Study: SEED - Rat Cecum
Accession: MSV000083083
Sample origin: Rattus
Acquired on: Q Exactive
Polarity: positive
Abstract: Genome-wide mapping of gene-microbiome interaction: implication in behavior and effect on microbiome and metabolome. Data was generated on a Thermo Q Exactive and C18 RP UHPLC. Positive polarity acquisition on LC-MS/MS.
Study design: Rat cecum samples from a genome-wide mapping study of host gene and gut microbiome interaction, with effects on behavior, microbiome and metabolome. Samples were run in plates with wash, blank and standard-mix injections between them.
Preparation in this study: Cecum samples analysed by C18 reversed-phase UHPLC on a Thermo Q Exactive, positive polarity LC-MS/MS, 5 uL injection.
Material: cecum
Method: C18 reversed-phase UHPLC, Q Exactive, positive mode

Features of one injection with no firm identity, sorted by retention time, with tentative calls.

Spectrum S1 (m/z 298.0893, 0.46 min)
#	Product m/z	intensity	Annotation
1	55.055	3	C4H7+
2	70.065	5	C4H8N+
3	80.953	2
4	83.010	5	C2H4NaO2+
5	84.081	11	C5H10N+
6	101.060	3	C5H9O2+
7	110.071	3
8	116.071	2	C5H10NO2+
9	140.989	2
10	152.057	5
11	163.087	3
12	178.086	3	C10H12NO2+
13	208.058	15	C8H11NNaO4+
14	226.068	41	C8H13NNaO5+
15	236.801	4
16	291.124	3
17	298.089	100	precursor
Call: Tentative composition C11H17NNaO7+.
Possible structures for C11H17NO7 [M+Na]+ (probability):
  CC(O)=NC1C2OCC(O2)C(O)C1OC(C)C(=O)O, p=14%
  none of these, p=86%

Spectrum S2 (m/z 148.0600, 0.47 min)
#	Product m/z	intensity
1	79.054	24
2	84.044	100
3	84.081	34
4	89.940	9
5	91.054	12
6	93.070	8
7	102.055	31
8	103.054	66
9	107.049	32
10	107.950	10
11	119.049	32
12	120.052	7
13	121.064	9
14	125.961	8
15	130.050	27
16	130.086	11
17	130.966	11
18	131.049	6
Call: [M+H]+ of C5H9NO4, probably glutamic acid, NC(CCC(=O)O)C(=O)O.

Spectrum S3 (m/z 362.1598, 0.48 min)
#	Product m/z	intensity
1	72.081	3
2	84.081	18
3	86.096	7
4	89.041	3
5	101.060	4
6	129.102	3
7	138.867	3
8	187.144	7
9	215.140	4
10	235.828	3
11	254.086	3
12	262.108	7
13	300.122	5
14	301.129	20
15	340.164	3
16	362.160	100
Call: By mass alone: 101.060 C5H9O2+, 86.096 C5H12N+, 84.081 C5H10N+, 72.081 C4H10N+. Commonly read as 86.096 (leucine or isoleucine immonium), 84.081 (lysine or pipecolate immonium), though other structures fit. Formula: undetermined. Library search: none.

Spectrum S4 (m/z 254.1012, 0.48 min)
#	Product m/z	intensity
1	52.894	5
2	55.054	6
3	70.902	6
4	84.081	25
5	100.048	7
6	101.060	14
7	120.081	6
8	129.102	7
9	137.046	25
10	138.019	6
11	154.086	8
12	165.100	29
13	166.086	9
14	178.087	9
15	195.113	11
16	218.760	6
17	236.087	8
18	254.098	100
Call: By mass alone: 137.046 C5H5N4O+, 120.081 C8H10N+, 101.060 C5H9O2+, 84.081 C5H10N+, 55.054 C4H7+. Commonly read as 120.081 (phenylalanine immonium), 84.081 (lysine or pipecolate immonium), though other structures fit. Formula: undetermined. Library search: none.

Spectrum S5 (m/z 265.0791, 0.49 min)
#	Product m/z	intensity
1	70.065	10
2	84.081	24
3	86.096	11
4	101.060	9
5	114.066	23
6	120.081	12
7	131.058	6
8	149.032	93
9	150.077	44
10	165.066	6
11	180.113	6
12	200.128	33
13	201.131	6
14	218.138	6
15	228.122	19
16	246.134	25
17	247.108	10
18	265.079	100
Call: Likely Thymidine, Cc1cn(C2CC(O)C(CO)O2)c(=O)[nH]c1=O or a close isomer (C10H14N2O5, [M+Na]+).

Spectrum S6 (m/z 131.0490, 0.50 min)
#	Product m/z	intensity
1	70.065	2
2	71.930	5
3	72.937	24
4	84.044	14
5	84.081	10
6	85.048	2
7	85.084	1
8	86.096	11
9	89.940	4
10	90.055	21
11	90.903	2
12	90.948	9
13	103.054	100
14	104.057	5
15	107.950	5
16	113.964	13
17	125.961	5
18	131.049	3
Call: Precursor loses CO to 103.054. By mass alone: 103.054 C8H7+, 84.081 C5H10N+. Formula: undetermined. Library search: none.

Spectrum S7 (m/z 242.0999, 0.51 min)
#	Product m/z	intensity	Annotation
1	70.065	1	C4H8N+
2	83.060	7
3	84.044	1	C4H6NO+
4	84.081	3	C5H10N+
5	86.096	3	C5H12N+
6	101.059	1	C5H9O2+
7	112.037	11	C3H7NNaO2+
8	129.102	1
9	130.086	1	C6H12NO2+
10	135.040	1
11	153.052	9	C6H10NaO3+
12	171.063	1	C6H12NaO4+
13	195.113	1
14	196.144	2
15	216.017	1
16	224.089	13	C9H15NNaO4+
17	242.099	100	precursor
Call: [M+Na]+ of C9H17NO5, probably pantothenic acid, CC(C)(CO)C(O)C(=O)NCCC(=O)O. Class: Organooxygen compounds.
Possible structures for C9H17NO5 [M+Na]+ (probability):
  pantothenic acid, CC(C)(CO)C(O)C(=O)NCCC(=O)O, p=87%
  none of these, p=13%

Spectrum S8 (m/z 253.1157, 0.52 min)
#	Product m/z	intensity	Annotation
1	55.055	4	C4H7+
2	66.081	4
3	72.081	4	C4H10N+
4	84.080	7	C5H10N+
5	86.023	5	C3H4NO2+
6	101.060	9	C5H9O2+
7	120.044	5	C7H6NO+
8	132.080	8	C9H10N+
9	137.046	16
10	144.080	5
11	152.071	9	C8H10NO2+
12	153.102	9	C8H13N2O+
13	165.100	19	C7H14N2NaO+
14	234.113	9
15	237.728	5
16	253.116	100	precursor
Call: Composition C10H18N2NaO4+; not identified further. This scan alone may not settle the call.

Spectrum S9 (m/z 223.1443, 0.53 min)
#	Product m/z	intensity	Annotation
1	55.055	34	C4H7+
2	59.050	4	C3H7O+
3	83.049	15	C5H7O+
4	84.081	5	C5H10N+
5	91.885	2
6	101.060	57	C5H9O2+
7	123.092	100	C7H11N2+
8	186.206	2
9	203.036	2
10	205.096	4
11	223.144	98	precursor
Call: Tentative composition C12H19N2O2+.

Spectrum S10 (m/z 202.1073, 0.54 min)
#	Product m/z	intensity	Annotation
1	57.070	6	C4H9+
2	69.070	8	C5H9+
3	72.045	11	C3H6NO+
4	73.028	9	C3H5O2+
5	86.096	16	C5H12N+
6	95.049	8	C6H7O+
7	98.024	19	C4H4NO2+
8	100.039	13	C4H6NO2+
9	100.076	6	C5H10NO+
10	116.034	31	C4H6NO3+ (*C(=O)NCCC(=O)O)
11	124.076	31	C7H10NO+
12	142.086	28	C7H12NO2+
13	146.081	19	C6H12NO3+ (*NC(=O)C(O)C(C)(C)CO)
14	156.102	7	C8H14NO2+
15	156.138	78
16	160.097	10	C7H14NO3+
17	184.097	32	C9H14NO3+
18	202.107	100	precursor
Call: [M+H-H2O]+ of C9H17NO5, probably pantothenic acid, CC(C)(CO)C(O)C(=O)NCCC(=O)O. Class: Organooxygen compounds.
Possible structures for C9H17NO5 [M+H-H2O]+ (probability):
  pantothenic acid, CC(C)(CO)C(O)C(=O)NCCC(=O)O, p=83%
  none of these, p=17%

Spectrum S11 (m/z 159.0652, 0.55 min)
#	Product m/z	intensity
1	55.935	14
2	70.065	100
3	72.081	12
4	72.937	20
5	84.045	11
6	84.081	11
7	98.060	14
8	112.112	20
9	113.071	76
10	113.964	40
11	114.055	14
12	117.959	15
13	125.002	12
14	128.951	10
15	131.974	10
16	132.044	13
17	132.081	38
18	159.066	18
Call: By mass alone: 114.055 C5H8NO2+, 113.071 C5H9N2O+, 98.060 C5H8NO+, 84.045 C4H6NO+. Formula: undetermined. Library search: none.

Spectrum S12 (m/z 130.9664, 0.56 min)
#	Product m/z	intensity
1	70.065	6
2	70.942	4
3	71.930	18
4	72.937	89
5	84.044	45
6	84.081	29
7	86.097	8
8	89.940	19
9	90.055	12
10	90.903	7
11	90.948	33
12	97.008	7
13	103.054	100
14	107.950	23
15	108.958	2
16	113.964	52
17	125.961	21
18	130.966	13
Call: Reads as iron adduct ion (FeC2H5NO2+).

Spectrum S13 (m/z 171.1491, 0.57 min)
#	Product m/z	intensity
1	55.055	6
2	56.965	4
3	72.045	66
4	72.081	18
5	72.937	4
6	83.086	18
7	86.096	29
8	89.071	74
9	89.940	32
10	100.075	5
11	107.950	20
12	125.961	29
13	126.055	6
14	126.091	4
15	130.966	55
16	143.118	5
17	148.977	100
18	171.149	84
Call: Tentative composition C9H19N2O+.

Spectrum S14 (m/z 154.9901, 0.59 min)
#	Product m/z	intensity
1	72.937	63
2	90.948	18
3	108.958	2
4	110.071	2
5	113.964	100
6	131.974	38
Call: Likely inorganic or metal-containing ion.

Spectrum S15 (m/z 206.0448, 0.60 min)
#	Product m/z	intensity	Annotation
1	82.065	7
2	97.943	5
3	100.012	6
4	107.049	7	C7H7O+
5	108.044	31	C6H6NO+
6	111.916	6
7	113.867	6
8	206.045	100	precursor
Call: Tentative composition C10H8NO4+.

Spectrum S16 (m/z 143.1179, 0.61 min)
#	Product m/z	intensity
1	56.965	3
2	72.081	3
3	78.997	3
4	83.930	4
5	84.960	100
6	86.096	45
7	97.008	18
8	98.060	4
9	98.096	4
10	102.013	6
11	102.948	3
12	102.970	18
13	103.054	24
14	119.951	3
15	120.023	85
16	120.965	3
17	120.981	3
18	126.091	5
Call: Ion C7H15N2O+, likely [M+H]+ of C7H14N2O; structure open. Much of the strong signal is not assigned to this ion.

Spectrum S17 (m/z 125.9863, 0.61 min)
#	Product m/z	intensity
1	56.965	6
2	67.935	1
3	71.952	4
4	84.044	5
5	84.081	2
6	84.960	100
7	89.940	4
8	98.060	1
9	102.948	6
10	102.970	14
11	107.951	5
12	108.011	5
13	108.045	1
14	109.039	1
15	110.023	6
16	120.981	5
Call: Reads as calcium adduct ion (CaC3H4NO2+).

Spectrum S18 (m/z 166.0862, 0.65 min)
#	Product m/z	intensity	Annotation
1	83.930	1
2	84.960	33
3	95.049	2
4	102.948	2
5	102.970	6
6	103.054	2
7	107.049	2
8	120.081	100	C8H10N+ phenylalanine immonium
9	121.084	7
10	125.964	2
11	131.049	2
12	141.840	1
13	142.967	27
14	143.997	1
15	148.112	6
16	163.998	1
17	166.086	4	precursor
Call: [M+H]+ of C9H11NO2, probably Phenylalanine, NC(Cc1ccccc1)C(=O)O. Class: Carboxylic acids and derivatives.
Possible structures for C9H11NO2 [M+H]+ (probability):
  Phenylalanine, NC(Cc1ccccc1)C(=O)O, p=85%
  none of these, p=15%

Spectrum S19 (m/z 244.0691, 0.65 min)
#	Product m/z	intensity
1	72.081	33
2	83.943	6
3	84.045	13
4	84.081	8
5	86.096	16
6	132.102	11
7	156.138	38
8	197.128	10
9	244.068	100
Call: Composition C10H11N3NaO3+; not identified further. This ion alone may not settle the call.

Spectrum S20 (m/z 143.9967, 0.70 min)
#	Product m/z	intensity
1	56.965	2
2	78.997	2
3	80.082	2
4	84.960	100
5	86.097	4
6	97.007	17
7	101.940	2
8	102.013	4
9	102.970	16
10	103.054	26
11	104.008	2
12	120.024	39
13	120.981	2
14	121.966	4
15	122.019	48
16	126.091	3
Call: Likely inorganic or metal-containing ion. This scan alone may not settle the call.

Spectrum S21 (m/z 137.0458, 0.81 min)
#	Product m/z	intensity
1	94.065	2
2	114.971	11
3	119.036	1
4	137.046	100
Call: Composition C5H5N4O+; not identified further. This scan alone may not settle the call.

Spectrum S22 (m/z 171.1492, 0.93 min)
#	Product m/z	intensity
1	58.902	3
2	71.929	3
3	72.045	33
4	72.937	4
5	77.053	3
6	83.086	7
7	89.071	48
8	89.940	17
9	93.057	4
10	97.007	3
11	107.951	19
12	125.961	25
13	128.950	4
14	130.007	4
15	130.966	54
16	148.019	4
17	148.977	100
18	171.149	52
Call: Tentative composition C9H19N2O+. Much of the strong signal is not assigned to this ion.

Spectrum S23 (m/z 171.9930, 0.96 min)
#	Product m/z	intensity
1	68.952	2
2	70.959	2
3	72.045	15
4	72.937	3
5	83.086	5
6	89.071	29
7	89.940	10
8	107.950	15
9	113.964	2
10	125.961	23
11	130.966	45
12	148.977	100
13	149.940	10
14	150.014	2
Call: Likely inorganic or metal-containing ion.

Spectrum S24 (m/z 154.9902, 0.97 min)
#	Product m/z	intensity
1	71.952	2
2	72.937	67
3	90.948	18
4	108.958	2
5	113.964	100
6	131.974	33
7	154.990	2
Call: Likely inorganic or metal-containing ion.

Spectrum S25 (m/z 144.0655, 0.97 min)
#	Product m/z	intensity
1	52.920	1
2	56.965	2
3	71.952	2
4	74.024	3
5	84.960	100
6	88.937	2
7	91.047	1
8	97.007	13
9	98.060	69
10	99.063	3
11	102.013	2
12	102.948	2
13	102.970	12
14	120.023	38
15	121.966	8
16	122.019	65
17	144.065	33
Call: Tentative composition C6H10NO3+. The call may need more than this one scan. Much of the strong signal is not assigned to this ion.
